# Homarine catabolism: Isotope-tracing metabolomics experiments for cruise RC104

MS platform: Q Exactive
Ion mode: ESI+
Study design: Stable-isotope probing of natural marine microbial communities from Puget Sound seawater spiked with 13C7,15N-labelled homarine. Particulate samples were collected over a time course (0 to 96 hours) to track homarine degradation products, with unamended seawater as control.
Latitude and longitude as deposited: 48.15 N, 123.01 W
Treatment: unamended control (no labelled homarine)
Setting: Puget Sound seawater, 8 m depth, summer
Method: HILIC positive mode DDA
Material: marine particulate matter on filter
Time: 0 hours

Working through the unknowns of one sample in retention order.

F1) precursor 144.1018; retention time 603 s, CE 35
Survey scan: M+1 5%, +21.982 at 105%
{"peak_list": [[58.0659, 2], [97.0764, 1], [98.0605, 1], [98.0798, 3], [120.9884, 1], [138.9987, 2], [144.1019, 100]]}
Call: Losses from the precursor: C2H6O to 98.0605. Fragment formulas: 98.0605 C5H8NO+, 58.0659 C3H8N+. The ion is C7H14NO2+.

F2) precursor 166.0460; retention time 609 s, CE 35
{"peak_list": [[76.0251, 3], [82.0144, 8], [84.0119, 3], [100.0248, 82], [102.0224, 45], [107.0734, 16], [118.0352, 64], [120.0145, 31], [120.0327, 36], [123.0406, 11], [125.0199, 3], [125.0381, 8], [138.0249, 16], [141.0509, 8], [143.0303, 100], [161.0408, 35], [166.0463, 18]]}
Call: Likely magnesium adduct ion: MgC5H8N3O2+. The spectrum may be mixed.

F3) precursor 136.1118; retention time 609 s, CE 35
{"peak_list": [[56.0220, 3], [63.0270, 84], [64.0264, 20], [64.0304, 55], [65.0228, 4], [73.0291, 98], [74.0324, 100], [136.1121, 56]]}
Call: Best ion formula, uncertain: C9H14N+. Some main peaks are unassigned, so the spectrum may be mixed. The spectrum may be mixed.

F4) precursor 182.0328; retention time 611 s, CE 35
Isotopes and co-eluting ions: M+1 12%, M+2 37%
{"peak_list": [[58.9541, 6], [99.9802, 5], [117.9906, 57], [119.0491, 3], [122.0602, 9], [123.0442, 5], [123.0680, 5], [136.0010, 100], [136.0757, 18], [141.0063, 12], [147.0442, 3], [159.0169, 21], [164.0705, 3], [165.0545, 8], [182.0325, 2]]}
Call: No confident match or formula.

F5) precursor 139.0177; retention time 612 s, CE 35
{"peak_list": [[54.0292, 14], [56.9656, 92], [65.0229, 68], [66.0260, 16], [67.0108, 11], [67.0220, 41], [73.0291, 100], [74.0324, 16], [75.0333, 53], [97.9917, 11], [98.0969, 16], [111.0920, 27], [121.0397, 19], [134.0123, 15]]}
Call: Likely calcium adduct ion: CaC4H7N2O+. A better scan would help confirm this.

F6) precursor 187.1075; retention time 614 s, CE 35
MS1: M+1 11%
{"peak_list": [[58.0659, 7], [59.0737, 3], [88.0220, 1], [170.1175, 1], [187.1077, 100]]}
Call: Losses from the precursor: C5H7NO3 to 58.0659. C8H15N2O3+; most likely C8H15N2O3 as [M]+. No structure assigned.
Possible structures for C8H15N2O3 [M]+ (probability): C[N+](C)(C)N1C(=O)CCC1C(=O)O (in silico) 0.16; something else 0.84

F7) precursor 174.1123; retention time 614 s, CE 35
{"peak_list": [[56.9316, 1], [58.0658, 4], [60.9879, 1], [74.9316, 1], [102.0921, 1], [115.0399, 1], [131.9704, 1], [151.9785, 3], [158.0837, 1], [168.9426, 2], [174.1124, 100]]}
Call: Losses from the precursor: C3H9N to 115.0399. Peaks explained: 102.0921 C5H12NO+, 58.0658 C3H8N+. Best ion formula, uncertain: C8H16NO3+.

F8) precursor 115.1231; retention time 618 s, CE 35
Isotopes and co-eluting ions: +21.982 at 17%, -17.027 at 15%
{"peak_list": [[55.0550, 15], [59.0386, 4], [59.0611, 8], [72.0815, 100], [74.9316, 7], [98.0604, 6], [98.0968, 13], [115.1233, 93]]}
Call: Losses from the precursor: NH3 to 98.0968. Main product ions: 72.0815 C4H10N+, 55.0550 C4H7+. C6H15N2+; most likely C6H14N2 as [M+H]+. No structure assigned.
Possible structures for C6H14N2 [M+H]+ (probability): 2,4,5-trimethylimidazolidine, CC1NC(C)C(C)N1 0.05; 2-methyl-1,3-diazepane, CC1NCCCCN1 0.04; N'-ethenylbutane-1,4-diamine, C=CNCCCCN 0.04; 2-(aziridin-1-yl)-2-methylpropan-1-amine, CC(C)(CN)N1CC1 0.03; something else 0.84

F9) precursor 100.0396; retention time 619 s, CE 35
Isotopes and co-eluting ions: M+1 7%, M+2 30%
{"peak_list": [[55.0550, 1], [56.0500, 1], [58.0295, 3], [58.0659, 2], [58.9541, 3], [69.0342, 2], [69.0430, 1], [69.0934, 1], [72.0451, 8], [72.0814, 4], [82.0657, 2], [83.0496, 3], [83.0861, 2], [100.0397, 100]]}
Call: Losses from the precursor: CO to 72.0451, C2H2O to 58.0295, CO2 to 56.0500. The ion is C4H6NO2+. May be an in-source fragment.

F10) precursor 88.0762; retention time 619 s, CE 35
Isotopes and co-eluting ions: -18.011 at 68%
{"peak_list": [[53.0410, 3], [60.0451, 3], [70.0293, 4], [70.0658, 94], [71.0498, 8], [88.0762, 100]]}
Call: Losses from the precursor: H2O to 70.0658. Fragment formulas: 71.0498 C4H7O+, 70.0658 C4H8N+. C4H10NO+; most likely C4H9NO as [M+H]+. No structure assigned.
Possible structures for C4H9NO [M+H]+ (probability): 3-aminobut-3-en-2-ol, C=C(N)C(C)O 0.06; 1-aminobut-3-en-1-ol, C=CCC(N)O 0.04; 2-methylazetidin-2-ol, CC1(O)CCN1 0.04; something else 0.86

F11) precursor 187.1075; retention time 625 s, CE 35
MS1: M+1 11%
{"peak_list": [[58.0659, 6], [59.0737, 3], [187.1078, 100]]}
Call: Losses from the precursor: C5H7NO3 to 58.0659. C8H15N2O3+; most likely C8H15N2O3 as [M]+. No structure assigned.
Possible structures for C8H15N2O3 [M]+ (probability): C[N+](C)(C)N1C(=O)CCC1C(=O)O (in silico) 0.17; something else 0.83

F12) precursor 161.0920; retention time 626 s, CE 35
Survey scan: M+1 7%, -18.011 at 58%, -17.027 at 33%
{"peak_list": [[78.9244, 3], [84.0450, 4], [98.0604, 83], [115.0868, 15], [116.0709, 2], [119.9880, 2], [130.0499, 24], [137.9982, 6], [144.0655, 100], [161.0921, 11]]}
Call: Losses from the precursor: NH3 to 144.0655, CH5N to 130.0499, CH2O2 to 115.0868. Peaks explained: 144.0655 C6H10NO3+, 130.0499 C5H8NO3+, 115.0868 C5H11N2O+, 98.0604 C5H8NO+, 84.0450 C4H6NO+. Tentatively 5-amino-2-(methylamino)-5-oxopentanoic acid, CNC(CCC(N)=O)C(=O)O (C6H12N2O3, [M+H]+).
Possible structures for C6H12N2O3 [M+H]+ (probability): 5-amino-2-(methylamino)-5-oxopentanoic acid, CNC(CCC(N)=O)C(=O)O 0.68; something else 0.32

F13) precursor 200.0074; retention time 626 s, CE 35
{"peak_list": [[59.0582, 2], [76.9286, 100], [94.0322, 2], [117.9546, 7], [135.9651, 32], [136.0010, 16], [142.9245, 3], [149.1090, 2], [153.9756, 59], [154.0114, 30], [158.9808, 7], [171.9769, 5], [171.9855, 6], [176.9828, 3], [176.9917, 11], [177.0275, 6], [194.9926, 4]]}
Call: Likely inorganic or metal-containing ion.

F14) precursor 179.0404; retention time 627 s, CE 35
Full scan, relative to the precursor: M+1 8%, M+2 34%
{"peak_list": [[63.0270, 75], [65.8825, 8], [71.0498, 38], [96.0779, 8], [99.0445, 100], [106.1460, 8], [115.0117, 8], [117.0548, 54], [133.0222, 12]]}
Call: Unassigned.

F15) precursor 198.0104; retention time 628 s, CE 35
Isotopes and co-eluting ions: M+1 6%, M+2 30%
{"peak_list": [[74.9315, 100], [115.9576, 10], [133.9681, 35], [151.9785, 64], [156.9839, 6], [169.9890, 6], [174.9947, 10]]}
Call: Likely inorganic or metal-containing ion.
